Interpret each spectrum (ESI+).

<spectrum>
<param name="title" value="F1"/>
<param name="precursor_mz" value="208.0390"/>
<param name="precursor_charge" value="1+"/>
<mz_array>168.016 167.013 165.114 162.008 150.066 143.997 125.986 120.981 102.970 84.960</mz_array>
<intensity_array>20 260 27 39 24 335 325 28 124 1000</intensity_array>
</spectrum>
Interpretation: Probably not a sample metabolite as such: calcium adduct ion, CaC7H10N3O2+. Retention time: 3.0 min.

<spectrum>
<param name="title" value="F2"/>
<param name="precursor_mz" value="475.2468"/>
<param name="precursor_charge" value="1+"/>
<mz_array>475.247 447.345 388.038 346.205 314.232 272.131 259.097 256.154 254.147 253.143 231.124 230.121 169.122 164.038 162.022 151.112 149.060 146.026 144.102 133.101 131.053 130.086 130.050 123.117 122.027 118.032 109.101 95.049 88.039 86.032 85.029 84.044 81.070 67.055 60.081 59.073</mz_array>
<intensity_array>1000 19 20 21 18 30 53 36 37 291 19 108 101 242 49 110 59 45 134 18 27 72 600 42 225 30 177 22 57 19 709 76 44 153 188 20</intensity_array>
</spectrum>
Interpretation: C22H39N2O7S+; most likely C22H38N2O7S as [M+H]+. No structure assigned. Retention time: 3.0 min.
Chance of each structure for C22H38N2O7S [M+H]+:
- 0.11 CCCCCC=CC(CC(=O)OC(CC(=O)[O-])C[N+](C)(C)C)SCC(NC(C)=O)C(=O)O (in silico)
- 0.05 CCCCCC=CC(CC(=O)OC(CCC(=O)[O-])[N+](C)(C)C)SCC(NC(C)=O)C(=O)O (in silico)
- 0.84 other
Peak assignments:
- m/z 475.247 C22H39N2O7S+ (precursor)
- m/z 272.131 C13H22NO3S+
- m/z 256.154 C13H22NO4+
- m/z 253.143 C14H21O4+
- m/z 230.121 C11H20NO2S+
- m/z 169.122 C10H17O2+
- m/z 164.038 C5H10NO3S+
- m/z 162.022 C5H8NO3S+
- m/z 151.112 C10H15O+
- m/z 149.060 C9H9O2+
- m/z 146.026 C5H8NO2S+
- m/z 144.102 C7H14NO2+
- m/z 130.086 C6H12NO2+
- m/z 130.050 C5H8NO3+
- m/z 123.117 C9H15+
- m/z 122.027 C3H8NO2S+
- m/z 118.032 C4H8NOS+
- m/z 109.101 C8H13+
- m/z 88.039 C3H6NO2+
- m/z 85.029 C4H5O2+
- m/z 84.044 C4H6NO+
- m/z 81.070 C6H9+
- m/z 67.055 C5H7+
- m/z 60.081 C3H10N+

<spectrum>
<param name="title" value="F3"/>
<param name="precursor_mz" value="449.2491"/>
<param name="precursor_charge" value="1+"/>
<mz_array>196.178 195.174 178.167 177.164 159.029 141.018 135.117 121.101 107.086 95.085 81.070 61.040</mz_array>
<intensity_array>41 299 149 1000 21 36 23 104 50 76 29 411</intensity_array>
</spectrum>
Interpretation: Low-mass fragments fit 121.101 C9H13+, 107.086 C8H11+, 95.085 C7H11+. Tentative formulas, best first: C20H37N2O9+, score 0.47. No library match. Retention time: 3.1 min.

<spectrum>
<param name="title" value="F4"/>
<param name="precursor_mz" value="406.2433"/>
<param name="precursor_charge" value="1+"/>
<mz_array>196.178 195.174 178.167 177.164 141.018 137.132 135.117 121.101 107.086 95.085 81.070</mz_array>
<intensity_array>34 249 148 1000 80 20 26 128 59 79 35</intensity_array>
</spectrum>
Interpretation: C19H36NO8+; most likely C19H32O8 as [M+NH4]+. No structure assigned. Retention time: 3.1 min.
Peak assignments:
- m/z 195.174 C13H23O+
- m/z 177.164 C13H21+
- m/z 141.018 C6H5O4+
- m/z 121.101 C9H13+
- m/z 107.086 C8H11+
- m/z 95.085 C7H11+

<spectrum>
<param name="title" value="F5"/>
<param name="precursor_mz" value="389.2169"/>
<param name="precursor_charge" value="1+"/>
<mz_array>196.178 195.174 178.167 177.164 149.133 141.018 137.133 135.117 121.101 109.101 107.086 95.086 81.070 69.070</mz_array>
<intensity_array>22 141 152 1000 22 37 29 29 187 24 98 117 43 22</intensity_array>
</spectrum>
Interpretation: C19H33O8+; most likely C19H32O8 as [M+H]+. No structure assigned. Retention time: 3.1 min.
Peak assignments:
- m/z 195.174 C13H23O+
- m/z 177.164 C13H21+
- m/z 121.101 C9H13+
- m/z 107.086 C8H11+
- m/z 95.086 C7H11+
- m/z 81.070 C6H9+

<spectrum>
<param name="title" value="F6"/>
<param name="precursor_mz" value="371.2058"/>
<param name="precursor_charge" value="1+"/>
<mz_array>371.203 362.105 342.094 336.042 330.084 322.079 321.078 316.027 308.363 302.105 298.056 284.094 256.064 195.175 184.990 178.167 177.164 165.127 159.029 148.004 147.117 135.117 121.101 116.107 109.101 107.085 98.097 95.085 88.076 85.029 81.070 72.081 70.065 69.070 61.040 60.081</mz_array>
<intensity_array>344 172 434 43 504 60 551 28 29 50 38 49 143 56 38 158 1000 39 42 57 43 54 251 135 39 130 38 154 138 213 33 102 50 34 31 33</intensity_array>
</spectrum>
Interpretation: Ion formula C19H31O7+; adduct and structure open. This ion alone may not settle the call. Much of the strong signal is not assigned to this ion. Retention time: 3.1 min.

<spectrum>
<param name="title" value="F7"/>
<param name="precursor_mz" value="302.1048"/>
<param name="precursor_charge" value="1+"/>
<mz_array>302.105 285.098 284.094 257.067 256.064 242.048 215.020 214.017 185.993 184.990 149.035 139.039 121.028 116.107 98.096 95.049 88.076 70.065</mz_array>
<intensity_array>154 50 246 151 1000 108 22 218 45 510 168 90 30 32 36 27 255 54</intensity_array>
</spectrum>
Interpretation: [M+H]+ of C13H19NO5S, probably 4-[3-hydroxypropyl(propyl)sulfamoyl]benzoic acid, CCCN(CCCO)S(=O)(=O)c1ccc(C(=O)O)cc1. Class: Benzene and substituted derivatives. Retention time: 3.1 min.
Chance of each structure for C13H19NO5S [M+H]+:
- 0.77 4-[3-hydroxypropyl(propyl)sulfamoyl]benzoic acid, CCCN(CCCO)S(=O)(=O)c1ccc(C(=O)O)cc1
- 0.23 other
Peak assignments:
- m/z 302.105 C13H20NO5S+ (precursor)
- m/z 284.094 C13H18NO4S+ (H2O lost)
- m/z 256.064 C11H14NO4S+ (C2H6O lost)
- m/z 242.048 C10H12NO4S+ from *N(CCC)S(=O)(=O)c1ccc(C(=O)O)cc1
- m/z 214.017 C8H8NO4S+ (C5H12O lost)
- m/z 184.990 C7H5O4S+ from *S(=O)(=O)c1ccc(C(=O)O)cc1
- m/z 139.039 C7H7O3+
- m/z 88.076 C4H10NO+
- m/z 70.065 C4H8N+

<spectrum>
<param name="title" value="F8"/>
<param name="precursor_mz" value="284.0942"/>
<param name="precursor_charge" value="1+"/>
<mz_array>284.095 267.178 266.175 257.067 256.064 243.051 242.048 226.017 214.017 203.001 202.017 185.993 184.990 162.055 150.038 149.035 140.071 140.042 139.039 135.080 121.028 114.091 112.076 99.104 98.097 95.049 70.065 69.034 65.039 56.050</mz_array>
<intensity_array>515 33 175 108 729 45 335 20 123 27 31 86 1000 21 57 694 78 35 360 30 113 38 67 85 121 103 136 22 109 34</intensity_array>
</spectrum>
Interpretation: Ion formula probably C13H18NO4S+. Class: Benzene and substituted derivatives. Retention time: 3.1 min.
Chance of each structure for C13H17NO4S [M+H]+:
- 0.15 4-[prop-2-enyl(propyl)sulfamoyl]benzoic acid, C=CCN(CCC)S(=O)(=O)c1ccc(C(=O)O)cc1 (in silico)
- 0.85 other
Peak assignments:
- m/z 284.095 C13H18NO4S+ (precursor)
- m/z 256.064 C11H14NO4S+ (C2H4 lost)
- m/z 242.048 C10H12NO4S+ (C3H6 lost)
- m/z 214.017 C8H8NO4S+ (C5H10 lost)
- m/z 184.990 C7H5O4S+ (C6H13N lost)
- m/z 140.071 C7H10NO2+
- m/z 139.039 C7H7O3+
- m/z 121.028 C7H5O2+
- m/z 112.076 C6H10NO+
- m/z 98.097 C6H12N+
- m/z 95.049 C6H7O+
- m/z 70.065 C4H8N+
- m/z 65.039 C5H5+

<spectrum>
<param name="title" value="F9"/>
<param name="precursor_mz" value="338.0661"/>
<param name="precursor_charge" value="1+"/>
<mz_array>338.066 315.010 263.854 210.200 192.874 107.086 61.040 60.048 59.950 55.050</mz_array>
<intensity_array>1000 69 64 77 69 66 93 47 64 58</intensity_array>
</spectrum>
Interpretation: Ion formula C13H17NNaO6S+; adduct and structure open. This ion alone may not settle the call. Retention time: 3.2 min.

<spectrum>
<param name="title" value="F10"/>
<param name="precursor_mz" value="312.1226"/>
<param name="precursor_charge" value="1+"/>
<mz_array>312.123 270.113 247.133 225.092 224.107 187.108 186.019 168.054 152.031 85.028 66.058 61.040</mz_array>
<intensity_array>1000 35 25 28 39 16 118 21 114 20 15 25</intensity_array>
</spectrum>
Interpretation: C13H23NNaO4S+; most likely C13H23NO4S as [M+Na]+. No structure assigned. Class: Carboxylic acids and derivatives. This ion alone may not settle the call. Retention time: 3.2 min.
Peak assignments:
- m/z 312.123 C13H23NNaO4S+ (precursor)
- m/z 270.113 C11H21NNaO3S+ (C2H2O lost)
- m/z 225.092 C10H18NaO2S+ (C3H5NO2 lost)
- m/z 224.107 C10H19NNaOS+ (C3H4O3 lost)
- m/z 187.108 C11H16NaO+
- m/z 186.019 C5H9NNaO3S+
- m/z 152.031 C5H7NNaO3+
- m/z 85.028 C4H5O2+

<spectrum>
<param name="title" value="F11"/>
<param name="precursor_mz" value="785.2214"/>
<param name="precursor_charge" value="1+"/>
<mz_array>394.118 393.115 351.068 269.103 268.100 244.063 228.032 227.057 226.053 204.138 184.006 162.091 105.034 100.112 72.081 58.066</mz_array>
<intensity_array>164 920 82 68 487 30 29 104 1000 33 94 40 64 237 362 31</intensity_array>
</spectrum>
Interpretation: The ion at 393.115 would be the monomer if this is a proton-bound dimer. Low-mass fragments fit 100.112 C6H14N+, 72.081 C4H10N+. No confident formula. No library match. Retention time: 3.2 min.

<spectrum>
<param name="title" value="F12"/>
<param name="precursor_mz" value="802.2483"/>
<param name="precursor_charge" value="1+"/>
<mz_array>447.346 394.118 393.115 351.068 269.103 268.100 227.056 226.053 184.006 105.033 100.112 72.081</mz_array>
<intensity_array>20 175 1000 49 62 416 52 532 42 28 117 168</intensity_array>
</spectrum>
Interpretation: Low-mass fragments fit 100.112 C6H14N+, 72.081 C4H10N+. No confident formula. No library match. Retention time: 3.3 min.

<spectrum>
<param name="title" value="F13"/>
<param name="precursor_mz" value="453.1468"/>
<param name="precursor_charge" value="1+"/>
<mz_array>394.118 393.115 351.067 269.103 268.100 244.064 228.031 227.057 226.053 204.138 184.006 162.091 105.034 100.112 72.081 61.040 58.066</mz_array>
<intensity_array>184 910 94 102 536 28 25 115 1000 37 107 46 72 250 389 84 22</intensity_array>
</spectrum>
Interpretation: Low-mass fragments fit 100.112 C6H14N+, 72.081 C4H10N+. No confident formula. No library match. Retention time: 3.3 min.

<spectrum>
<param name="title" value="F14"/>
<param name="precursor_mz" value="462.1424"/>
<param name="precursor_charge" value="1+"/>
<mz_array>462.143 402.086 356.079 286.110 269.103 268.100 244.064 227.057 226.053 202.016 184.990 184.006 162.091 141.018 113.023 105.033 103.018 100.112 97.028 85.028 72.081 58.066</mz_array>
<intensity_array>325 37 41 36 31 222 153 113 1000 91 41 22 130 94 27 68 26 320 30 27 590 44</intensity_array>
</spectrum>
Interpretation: Low-mass fragments fit 100.112 C6H14N+, 72.081 C4H10N+. No confident formula. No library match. Retention time: 3.4 min.

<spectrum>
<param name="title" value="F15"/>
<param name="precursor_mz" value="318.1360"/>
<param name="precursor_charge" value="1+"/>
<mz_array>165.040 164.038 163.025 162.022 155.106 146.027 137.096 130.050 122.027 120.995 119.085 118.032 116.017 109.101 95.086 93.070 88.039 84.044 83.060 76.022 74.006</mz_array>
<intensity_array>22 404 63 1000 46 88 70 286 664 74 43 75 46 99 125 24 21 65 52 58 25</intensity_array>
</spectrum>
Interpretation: Ion formula probably C14H24NO5S+. Retention time: 3.5 min.
Peak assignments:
- m/z 164.038 C5H10NO3S+
- m/z 162.022 C5H8NO3S+
- m/z 155.106 C9H15O2+
- m/z 146.027 C5H8NO2S+
- m/z 137.096 C9H13O+
- m/z 130.050 C5H8NO3+
- m/z 122.027 C3H8NO2S+
- m/z 120.995 C3H5O3S+
- m/z 119.085 C9H11+
- m/z 118.032 C4H8NOS+
- m/z 116.017 C4H6NOS+
- m/z 109.101 C8H13+
- m/z 95.086 C7H11+
- m/z 84.044 C4H6NO+
- m/z 76.022 C2H6NS+

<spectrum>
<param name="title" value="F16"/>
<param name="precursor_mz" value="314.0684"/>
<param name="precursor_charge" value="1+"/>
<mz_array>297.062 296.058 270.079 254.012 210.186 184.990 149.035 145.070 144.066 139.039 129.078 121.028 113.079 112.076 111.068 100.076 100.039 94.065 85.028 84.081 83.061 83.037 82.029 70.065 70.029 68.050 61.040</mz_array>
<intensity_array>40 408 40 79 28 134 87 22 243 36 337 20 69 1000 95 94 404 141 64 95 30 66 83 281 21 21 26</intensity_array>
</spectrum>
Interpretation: Mass differences fit H2O to 296.058. Tentative formulas, best first: C16H13ClN3O2+, score 0.55; C13H16NO6S+, score 0.43. Top candidate: [M+H]+ of C16H12ClN3O2. Under C16H13ClN3O2+: assigned ions: 296.058 C16H11ClN3O+, 270.079 C15H13ClN3+, 149.035 C7H5N2O2+, 100.039 C4H6NO2+, 94.065 C6H8N+, 85.028 C4H5O2+, 82.029 C4H4NO+, 70.065 C4H8N+. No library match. Retention time: 3.5 min.

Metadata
Sample origin: Rattus norvegicus
Acquired on: Q Exactive
Preparation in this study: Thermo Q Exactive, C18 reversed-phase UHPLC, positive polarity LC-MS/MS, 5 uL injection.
Material: urine
Method: C18 RP-UHPLC, Q Exactive, positive mode
